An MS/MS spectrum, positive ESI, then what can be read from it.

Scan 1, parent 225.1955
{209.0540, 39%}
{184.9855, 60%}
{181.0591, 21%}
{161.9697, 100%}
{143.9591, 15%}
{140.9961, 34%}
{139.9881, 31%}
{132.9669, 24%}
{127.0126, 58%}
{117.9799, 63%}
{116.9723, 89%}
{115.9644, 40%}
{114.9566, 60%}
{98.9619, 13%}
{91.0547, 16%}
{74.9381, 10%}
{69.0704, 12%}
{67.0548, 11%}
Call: Composition C13H25N2O+; not identified further. This scan alone may not settle the call. Much of the strong signal is not assigned to this ion. RT = 4.4 min

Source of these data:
Source: Mus musculus
Instrument: Q Exactive Plus
Sample: method: C8 reverse phase, positive polarity, ddMS2, Q Exactive Plus; health: healthy; latitude and longitude as deposited: 35.19 N, 97.44 W; material: lung tissue; extract: methanol-water then dichloromethane-methanol; treatment: uninfected control
Project: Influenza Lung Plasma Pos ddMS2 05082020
